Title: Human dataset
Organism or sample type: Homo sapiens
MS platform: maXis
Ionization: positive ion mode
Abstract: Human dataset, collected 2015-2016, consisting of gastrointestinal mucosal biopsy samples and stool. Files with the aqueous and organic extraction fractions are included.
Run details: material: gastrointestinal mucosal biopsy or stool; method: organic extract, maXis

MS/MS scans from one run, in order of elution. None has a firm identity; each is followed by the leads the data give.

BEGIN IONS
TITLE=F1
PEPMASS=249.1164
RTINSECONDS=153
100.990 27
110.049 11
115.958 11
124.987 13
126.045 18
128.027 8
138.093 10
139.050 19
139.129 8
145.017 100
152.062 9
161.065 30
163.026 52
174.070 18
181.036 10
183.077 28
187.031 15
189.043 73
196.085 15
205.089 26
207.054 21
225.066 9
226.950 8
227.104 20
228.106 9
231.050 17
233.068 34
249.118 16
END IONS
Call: Likely calcium adduct ion: CaC10H24NOCl+.

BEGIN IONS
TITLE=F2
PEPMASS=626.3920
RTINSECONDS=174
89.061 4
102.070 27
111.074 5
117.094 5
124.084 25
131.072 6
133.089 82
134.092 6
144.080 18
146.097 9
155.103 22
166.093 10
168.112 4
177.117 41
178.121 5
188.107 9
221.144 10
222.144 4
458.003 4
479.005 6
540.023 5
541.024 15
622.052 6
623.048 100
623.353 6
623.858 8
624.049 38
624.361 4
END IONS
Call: Fragments with one fitting formula: 146.097 C10H12N+, 144.080 C10H10N+.

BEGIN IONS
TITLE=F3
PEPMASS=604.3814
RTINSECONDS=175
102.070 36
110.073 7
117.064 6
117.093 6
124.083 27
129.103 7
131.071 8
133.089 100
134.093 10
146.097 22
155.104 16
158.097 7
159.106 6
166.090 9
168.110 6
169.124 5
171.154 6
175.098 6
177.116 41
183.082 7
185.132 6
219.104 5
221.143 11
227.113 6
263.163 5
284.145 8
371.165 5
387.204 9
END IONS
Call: Fragments with one fitting formula: 158.097 C11H12N+, 146.097 C10H12N+.

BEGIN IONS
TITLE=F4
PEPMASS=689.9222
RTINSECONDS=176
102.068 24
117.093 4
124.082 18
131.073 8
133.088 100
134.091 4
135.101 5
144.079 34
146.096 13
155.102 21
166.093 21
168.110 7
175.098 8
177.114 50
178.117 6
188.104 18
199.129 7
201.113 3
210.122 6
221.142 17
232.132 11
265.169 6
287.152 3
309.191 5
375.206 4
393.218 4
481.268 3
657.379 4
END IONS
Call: Fragments with one fitting formula: 146.096 C10H12N+, 135.101 C6H15O3+.

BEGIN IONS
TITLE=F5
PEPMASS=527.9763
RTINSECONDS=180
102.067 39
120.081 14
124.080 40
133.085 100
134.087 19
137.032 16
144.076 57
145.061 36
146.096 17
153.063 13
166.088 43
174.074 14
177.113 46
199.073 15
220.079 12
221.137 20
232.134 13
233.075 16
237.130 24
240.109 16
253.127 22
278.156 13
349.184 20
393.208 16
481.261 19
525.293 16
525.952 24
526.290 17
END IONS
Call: Fragments with one fitting formula: 146.096 C10H12N+, 120.081 C8H10N+.

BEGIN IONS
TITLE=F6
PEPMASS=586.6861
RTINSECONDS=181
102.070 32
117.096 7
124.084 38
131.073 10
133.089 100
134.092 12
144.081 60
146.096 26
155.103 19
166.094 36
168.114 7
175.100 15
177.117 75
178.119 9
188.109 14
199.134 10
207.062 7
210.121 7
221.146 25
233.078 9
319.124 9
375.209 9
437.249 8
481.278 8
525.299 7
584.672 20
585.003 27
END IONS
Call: Fragments with one fitting formula: 146.096 C10H12N+, 144.081 C10H10N+.

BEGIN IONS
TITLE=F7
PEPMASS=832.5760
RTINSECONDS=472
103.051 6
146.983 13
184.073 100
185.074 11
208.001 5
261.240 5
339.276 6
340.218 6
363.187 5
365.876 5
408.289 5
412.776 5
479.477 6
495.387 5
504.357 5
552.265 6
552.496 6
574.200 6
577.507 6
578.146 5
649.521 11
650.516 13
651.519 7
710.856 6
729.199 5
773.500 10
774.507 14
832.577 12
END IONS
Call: Ion formula probably C46H84NNaO8P+. Another ion of the same compound would help confirm this.
Assigned peaks: 832.577 C46H84NNaO8P+ (precursor) | 774.507 C42H74NNaO8P+ | 773.500 C43H75NaO8P+ | 552.265 C26H44NNaO8P+ | 479.477 C32H63O2+ | 408.289 C27H38NO2+ | 261.240 C15H33O3+ | 146.983 C4H4O4P+

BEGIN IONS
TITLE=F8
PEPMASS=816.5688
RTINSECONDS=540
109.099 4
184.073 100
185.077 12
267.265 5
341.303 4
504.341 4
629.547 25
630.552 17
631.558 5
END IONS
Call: Likely the lipid PC 36:3;O2 (C44H82NO10P, [M+H]+).
Assigned peaks: 630.552 C37H77NO4P+ | 629.547 C41H73O4+ | 267.265 C18H35O+

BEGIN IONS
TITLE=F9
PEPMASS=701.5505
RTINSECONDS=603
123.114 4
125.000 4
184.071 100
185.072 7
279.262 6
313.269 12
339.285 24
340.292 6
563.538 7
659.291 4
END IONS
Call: Ion C39H78N2O6P+, likely [M+H]+ of C39H77N2O6P; structure open.
Assigned peaks: 339.285 C21H39O3+ | 125.000 C2H6O4P+

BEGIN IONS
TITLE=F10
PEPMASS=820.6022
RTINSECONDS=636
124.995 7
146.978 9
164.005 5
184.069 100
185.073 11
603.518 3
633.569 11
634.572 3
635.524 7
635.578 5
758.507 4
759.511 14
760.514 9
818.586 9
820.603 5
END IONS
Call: Ion formula probably C44H87NO10P+.

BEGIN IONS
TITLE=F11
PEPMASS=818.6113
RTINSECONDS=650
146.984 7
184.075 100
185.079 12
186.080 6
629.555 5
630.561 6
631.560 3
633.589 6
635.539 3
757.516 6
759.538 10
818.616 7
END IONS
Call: Ion formula probably C48H85NO7P+. This scan alone may not settle the call.
Assigned peaks: 146.984 C4H4O4P+

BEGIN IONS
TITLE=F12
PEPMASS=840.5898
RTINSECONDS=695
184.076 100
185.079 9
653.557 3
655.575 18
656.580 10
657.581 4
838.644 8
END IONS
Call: Ion formula probably C48H84NNaO7P+. Another ion of the same compound would help confirm this.

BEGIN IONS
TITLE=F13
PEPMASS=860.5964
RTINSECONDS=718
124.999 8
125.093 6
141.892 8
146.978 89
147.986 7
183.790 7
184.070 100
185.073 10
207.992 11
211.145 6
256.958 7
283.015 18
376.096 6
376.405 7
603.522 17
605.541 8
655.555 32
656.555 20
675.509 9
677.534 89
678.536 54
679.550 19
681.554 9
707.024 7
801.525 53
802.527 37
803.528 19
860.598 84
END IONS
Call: Ion formula probably C46H87NO11P+.
Assigned peaks: 860.598 C46H87NO11P+ (precursor) | 801.525 C43H78O11P+ | 681.554 C41H78O5P+ | 656.555 C42H74NO4+ | 283.015 C15H8O4P+ | 211.145 C9H24O3P+ | 147.986 C3H2NO6+ | 124.999 C2H6O4P+

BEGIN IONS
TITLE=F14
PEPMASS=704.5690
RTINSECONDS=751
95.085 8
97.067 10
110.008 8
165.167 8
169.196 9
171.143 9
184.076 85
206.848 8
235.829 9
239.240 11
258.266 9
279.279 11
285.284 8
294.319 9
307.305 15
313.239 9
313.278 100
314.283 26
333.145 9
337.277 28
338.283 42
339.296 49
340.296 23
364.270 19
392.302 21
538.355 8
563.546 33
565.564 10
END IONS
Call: Precursor loses C2H8NO4P to 563.546.

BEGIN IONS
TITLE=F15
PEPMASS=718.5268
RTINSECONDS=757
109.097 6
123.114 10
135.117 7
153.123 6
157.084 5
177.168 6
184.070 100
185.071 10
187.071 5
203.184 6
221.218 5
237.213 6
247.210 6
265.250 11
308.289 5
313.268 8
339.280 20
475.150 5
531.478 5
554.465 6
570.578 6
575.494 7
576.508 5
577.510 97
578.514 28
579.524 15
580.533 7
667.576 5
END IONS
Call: Precursor loses C2H8NO4P to 577.510. Fragments with one fitting formula: 135.117 C10H15+.
